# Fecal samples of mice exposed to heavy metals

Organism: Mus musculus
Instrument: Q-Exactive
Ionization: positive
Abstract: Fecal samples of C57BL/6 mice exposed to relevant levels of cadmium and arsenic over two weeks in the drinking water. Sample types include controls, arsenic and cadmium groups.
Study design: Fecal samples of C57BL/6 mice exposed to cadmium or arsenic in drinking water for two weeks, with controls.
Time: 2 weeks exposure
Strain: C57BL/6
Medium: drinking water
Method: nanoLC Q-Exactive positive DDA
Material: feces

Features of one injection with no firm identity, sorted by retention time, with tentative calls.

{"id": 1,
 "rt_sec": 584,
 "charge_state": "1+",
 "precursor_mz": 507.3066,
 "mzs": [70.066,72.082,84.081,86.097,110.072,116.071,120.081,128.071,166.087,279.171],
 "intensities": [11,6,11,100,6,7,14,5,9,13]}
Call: Low-mass fragments fit 120.081 C8H10N+, 116.071 C5H10NO2+, 86.097 C5H12N+, 84.081 C5H10N+, 72.082 C4H10N+, 70.066 C4H8N+. Often a marker: 86.097 (leucine or isoleucine immonium); isomers are possible. No confident formula. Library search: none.

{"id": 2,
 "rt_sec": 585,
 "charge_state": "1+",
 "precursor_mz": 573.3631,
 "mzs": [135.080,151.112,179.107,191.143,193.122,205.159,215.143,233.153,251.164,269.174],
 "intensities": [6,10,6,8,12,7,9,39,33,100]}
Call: Composition C30H53O10+; not identified further.

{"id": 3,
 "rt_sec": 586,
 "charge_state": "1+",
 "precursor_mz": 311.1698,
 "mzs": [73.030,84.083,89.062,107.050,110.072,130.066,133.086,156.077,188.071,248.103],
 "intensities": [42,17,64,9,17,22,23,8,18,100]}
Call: Low-mass fragments fit 156.077 C6H10N3O2+, 107.050 C7H7O+. No confident formula. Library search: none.

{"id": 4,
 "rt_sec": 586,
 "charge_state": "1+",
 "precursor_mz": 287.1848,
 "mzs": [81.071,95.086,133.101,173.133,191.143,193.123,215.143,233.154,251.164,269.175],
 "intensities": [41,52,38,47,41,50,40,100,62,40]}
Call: Likely formula C15H26O5 ([M+H]+, ion C15H27O5+).
Peaks: 81.071 = C6H9+ | 95.086 = C7H11+ | 133.101 = C10H13+ | 173.133 = C13H17+ | 191.143 = C13H19O+ | 193.123 = C12H17O2+ | 215.143 = C15H19O+ | 233.154 = C15H21O2+ | 251.164 = C15H23O3+ | 269.175 = C15H25O4+

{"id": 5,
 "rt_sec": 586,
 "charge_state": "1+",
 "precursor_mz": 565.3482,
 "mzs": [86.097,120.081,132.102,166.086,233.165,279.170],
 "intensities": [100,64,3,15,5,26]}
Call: Low-mass fragments fit 120.081 C8H10N+, 86.097 C5H12N+. Often a marker: 120.081 (phenylalanine immonium), 86.097 (leucine or isoleucine immonium); isomers are possible. Candidate ion formulas, none certain: C30H49N2O8+ 0.38. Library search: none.

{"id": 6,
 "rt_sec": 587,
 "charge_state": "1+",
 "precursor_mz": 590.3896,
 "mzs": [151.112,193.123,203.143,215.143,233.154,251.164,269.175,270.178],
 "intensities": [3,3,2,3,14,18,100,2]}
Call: Best ion formula, uncertain: C30H56NO10+. Another ion of the same compound would help confirm this.
Peaks: 233.154 = C15H21O2+ | 251.164 = C15H23O3+ | 269.175 = C15H25O4+

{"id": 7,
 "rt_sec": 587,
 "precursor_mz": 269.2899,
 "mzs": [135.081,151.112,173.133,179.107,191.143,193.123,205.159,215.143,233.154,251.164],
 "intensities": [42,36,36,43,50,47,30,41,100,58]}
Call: No confident formula. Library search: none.

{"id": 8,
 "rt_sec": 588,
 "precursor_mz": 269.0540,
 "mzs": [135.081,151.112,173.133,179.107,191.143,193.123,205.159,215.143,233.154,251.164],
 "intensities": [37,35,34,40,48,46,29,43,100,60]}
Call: No confident formula. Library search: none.

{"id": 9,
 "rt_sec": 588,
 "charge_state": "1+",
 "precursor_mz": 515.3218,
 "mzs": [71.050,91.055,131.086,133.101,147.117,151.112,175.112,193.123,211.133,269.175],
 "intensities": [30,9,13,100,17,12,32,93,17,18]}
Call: Candidate ion formulas, none certain: C27H47O9+ 0.80. Top candidate: [M+H]+ of C27H46O9. Under C27H47O9+: fragments: 269.175 C15H25O4+, 211.133 C12H19O3+, 193.123 C12H17O2+, 175.112 C12H15O+, 151.112 C10H15O+, 147.117 C11H15+, 133.101 C10H13+, 131.086 C10H11+, 91.055 C7H7+, 71.050 C4H7O+. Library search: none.

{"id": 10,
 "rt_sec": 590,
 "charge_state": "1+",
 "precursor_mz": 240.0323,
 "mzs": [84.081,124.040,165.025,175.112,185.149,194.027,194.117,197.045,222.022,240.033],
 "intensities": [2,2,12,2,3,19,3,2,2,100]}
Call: Best ion formula, uncertain: C10H10NO4S+. This scan alone may not settle the call.
Peaks: 124.040 = C6H6NO2+ | 165.025 = C8H7NOS+• | 194.027 = C9H8NO2S+ | 222.022 = C10H8NO3S+ | 240.033 = precursor

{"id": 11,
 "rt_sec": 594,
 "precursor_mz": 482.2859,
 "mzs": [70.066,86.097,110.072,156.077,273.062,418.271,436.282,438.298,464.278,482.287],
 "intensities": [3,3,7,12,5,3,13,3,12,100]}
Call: Likely formula C24H39N3O7 ([M+H]+, ion C24H40N3O7+). Likely class: Carboxylic acids and derivatives.
Peaks: 70.066 = C4H8N+ | 86.097 = C5H12N+ | 110.072 = C5H8N3+ | 156.077 = C6H10N3O2+ | 418.271 = C23H36N3O4+ | 436.282 = C23H38N3O5+ | 438.298 = C23H40N3O5+ | 464.278 = C24H38N3O6+ | 482.287 = precursor

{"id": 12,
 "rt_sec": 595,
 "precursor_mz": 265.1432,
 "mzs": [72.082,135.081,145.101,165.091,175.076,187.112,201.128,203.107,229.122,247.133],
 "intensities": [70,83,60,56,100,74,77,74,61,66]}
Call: Mass differences fit H2O to 247.133, 2 H2O to 229.122, CH2O2 + H2O to 201.128. Low-mass fragments fit 145.101 C11H13+, 72.082 C4H10N+. No confident formula. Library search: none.

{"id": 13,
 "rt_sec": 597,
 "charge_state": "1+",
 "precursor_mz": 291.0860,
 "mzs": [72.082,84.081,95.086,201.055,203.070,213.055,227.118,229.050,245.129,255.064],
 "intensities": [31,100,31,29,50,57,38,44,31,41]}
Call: Low-mass fragments fit 95.086 C7H11+, 84.081 C5H10N+, 72.082 C4H10N+. Often a marker: 84.081 (lysine or pipecolate immonium); isomers are possible. No confident formula. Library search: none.

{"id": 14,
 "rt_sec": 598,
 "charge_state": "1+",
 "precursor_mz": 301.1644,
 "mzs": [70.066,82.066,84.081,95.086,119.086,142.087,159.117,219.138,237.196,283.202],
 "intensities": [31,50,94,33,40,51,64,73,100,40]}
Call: Low-mass fragments fit 119.086 C9H11+, 95.086 C7H11+, 84.081 C5H10N+, 82.066 C5H8N+, 70.066 C4H8N+. Often a marker: 84.081 (lysine or pipecolate immonium), 70.066 (proline immonium); isomers are possible. No confident formula. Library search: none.

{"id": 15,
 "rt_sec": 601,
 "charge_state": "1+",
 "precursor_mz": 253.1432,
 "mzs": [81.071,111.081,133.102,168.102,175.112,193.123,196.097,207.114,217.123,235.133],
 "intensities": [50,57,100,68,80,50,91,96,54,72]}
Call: Mass differences fit H2O to 235.133, 2 H2O to 217.123, C2H4O2 to 193.123. Low-mass fragments fit 133.102 C10H13+, 81.071 C6H9+. No confident formula. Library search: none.

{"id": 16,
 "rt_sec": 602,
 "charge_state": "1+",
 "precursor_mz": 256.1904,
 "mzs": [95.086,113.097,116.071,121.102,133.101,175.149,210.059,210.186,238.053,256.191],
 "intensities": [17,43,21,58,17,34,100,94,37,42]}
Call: Likely formula C14H25NO3 ([M+H]+, ion C14H26NO3+).
Peaks: 95.086 = C7H11+ | 113.097 = C7H13O+ | 116.071 = C5H10NO2+ | 121.102 = C9H13+ | 133.101 = C10H13+ | 175.149 = C13H19+ | 210.186 = C13H24NO+ | 256.191 = precursor

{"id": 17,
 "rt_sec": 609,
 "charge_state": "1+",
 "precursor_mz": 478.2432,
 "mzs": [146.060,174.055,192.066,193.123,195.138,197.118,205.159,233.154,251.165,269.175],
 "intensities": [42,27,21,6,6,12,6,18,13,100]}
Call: Candidate ion formulas, none certain: C25H36NO8+ 0.77. Under C25H36NO8+: fragment formulas: 269.175 C15H25O4+, 251.165 C15H23O3+, 233.154 C15H21O2+, 205.159 C14H21O+, 197.118 C11H17O3+, 195.138 C12H19O2+, 193.123 C12H17O2+, 192.066 C10H10NO3+, 174.055 C10H8NO2+. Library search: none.

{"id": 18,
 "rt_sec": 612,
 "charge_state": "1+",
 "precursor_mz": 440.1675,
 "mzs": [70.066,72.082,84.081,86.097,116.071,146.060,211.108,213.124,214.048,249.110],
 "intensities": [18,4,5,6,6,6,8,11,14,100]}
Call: Low-mass fragments fit 116.071 C5H10NO2+, 86.097 C5H12N+, 70.066 C4H8N+. Often a marker: 70.066 (proline immonium); isomers are possible. Candidate ion formulas, none certain: C19H26N3O9+ 0.15; C20H30N3O4S2+ 0.10. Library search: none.

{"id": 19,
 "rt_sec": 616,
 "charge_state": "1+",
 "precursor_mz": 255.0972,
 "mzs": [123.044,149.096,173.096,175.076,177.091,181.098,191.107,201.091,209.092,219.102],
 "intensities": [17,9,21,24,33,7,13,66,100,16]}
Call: Best ion formula, uncertain: C11H15N2O5+.

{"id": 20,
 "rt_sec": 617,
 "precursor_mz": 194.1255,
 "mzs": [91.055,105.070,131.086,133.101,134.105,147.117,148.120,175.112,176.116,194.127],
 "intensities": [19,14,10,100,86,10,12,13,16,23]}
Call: [M+H-H2O]+ of C12H18O3; probably Jasmonic acid, CCC=CCC1C(=O)CCC1CC(=O)O or a near isomer. What was isolated is the M+1 isotope of that ion.

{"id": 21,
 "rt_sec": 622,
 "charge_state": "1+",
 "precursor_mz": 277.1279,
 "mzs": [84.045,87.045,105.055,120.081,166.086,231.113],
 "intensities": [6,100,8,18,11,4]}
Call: Low-mass fragments fit 120.081 C8H10N+, 105.055 C4H9O3+, 87.045 C4H7O2+, 84.045 C4H6NO+. Often a marker: 120.081 (phenylalanine immonium); isomers are possible. Candidate ion formulas, none certain: C12H21O7+ 0.25. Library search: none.

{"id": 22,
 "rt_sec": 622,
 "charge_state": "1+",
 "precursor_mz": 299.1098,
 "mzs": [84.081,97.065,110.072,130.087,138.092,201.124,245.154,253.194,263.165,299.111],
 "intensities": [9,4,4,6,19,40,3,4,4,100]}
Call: Low-mass fragments fit 97.065 C6H9O+, 84.081 C5H10N+. Often a marker: 84.081 (lysine or pipecolate immonium); isomers are possible. No confident formula. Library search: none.

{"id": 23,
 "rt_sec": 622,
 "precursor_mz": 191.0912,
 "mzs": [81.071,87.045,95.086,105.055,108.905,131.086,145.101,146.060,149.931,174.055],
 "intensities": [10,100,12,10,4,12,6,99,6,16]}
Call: Best ion formula, uncertain: C8H15O5+. Another ion of the same compound would help confirm this.

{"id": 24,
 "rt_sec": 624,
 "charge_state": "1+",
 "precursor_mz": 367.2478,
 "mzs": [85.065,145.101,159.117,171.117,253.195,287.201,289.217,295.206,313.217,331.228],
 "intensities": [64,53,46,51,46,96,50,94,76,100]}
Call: Mass differences fit 2 H2O to 331.228, 3 H2O to 313.217. Low-mass fragments fit 159.117 C12H15+, 145.101 C11H13+, 85.065 C5H9O+. No confident formula. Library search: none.

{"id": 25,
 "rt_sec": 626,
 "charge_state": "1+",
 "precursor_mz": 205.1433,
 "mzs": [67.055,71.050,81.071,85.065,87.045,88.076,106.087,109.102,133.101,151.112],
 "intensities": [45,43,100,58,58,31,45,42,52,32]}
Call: Mass differences fit 3 H2O to 151.112. Low-mass fragments fit 87.045 C4H7O2+, 85.065 C5H9O+, 71.050 C4H7O+. No confident formula. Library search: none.

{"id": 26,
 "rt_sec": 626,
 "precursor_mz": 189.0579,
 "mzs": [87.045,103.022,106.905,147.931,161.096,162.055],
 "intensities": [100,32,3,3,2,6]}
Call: Candidate ion formulas, none certain: C8H13O3S+ 0.70. Under C8H13O3S+: fragments: 103.022 C4H7OS+, 87.045 C4H7O2+. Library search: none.

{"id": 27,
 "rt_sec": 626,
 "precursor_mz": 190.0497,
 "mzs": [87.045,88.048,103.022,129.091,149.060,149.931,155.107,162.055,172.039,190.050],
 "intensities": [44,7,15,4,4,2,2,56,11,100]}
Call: Likely formula C10H7NO3 ([M+H]+, ion C10H8NO3+).
Peaks: 162.055 = C9H8NO2+ | 172.039 = C10H6NO2+ | 190.050 = precursor
Candidates for C10H7NO3 [M+H]+, with the chance of each: 8-hydroxy-2-quinolinecarboxylic acid, O=C(O)c1ccc2cccc(O)c2n1: 0.14 | Kynurenic acid, O=C(O)c1cc(=O)c2ccccc2[nH]1: 0.05 | something else: 0.81

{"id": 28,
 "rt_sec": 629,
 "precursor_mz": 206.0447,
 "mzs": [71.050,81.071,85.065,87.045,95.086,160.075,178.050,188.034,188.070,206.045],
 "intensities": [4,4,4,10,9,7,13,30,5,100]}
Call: Likely formula C10H7NO4 ([M+H]+, ion C10H8NO4+). This scan alone may not settle the call.
Peaks: 178.050 = C9H8NO3+ | 188.034 = C10H6NO3+ | 206.045 = precursor

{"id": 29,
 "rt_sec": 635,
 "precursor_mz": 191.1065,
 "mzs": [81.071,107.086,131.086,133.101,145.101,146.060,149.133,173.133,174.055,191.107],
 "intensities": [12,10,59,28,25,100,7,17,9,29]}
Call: Composition C12H15O2+; not identified further.
Peaks: 81.071 = C6H9+ | 107.086 = C8H11+ | 131.086 = C10H11+ | 133.101 = C10H13+ | 145.101 = C11H13+ | 191.107 = precursor

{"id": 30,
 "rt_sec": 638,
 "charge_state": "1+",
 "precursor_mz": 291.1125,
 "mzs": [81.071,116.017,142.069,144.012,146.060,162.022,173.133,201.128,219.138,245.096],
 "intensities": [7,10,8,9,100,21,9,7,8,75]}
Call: The ion at 146.060 would be the monomer if this is a proton-bound dimer. Low-mass fragments fit 81.071 C6H9+. Candidate ion formulas, none certain: C10H19N4O4S+ 0.26. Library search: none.

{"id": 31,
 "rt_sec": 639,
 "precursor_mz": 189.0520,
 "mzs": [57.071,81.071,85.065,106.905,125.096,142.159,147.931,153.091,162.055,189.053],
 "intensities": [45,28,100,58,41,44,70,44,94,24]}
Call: Composition C9H10NaO3+; not identified further. Another ion of the same compound would help confirm this. Much of the strong signal is not assigned to this ion.

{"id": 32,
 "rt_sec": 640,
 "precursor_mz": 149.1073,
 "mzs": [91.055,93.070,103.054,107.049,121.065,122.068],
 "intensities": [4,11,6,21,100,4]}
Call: Best ion formula, uncertain: C9H13N2+. Much of the strong signal is not assigned to this ion.

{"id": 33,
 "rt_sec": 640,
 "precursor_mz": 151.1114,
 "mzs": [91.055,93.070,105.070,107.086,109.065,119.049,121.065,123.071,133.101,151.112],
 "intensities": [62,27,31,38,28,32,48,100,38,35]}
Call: Composition C10H15O+; not identified further.
Peaks: 91.055 = C7H7+ | 93.070 = C7H9+ | 105.070 = C8H9+ | 107.086 = C8H11+ | 109.065 = C7H9O+ | 121.065 = C8H9O+ | 133.101 = C10H13+ | 151.112 = precursor
Candidates, with the chance of each: Carvone, C=C(C)C1CC=C(C)C(=O)C1 as [M+H]+: 0.17 | Jasmine lactone, CCC=CCC1CCCC(=O)O1 as [M+H-H2O]+: 0.04 | Perillaldehyde, C=C(C)C1CC=C(C=O)CC1 as [M+H]+: 0.04 | something else: 0.75

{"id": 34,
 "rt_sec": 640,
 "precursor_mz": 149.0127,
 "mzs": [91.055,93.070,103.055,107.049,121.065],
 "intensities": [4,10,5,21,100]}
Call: No confident formula. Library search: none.
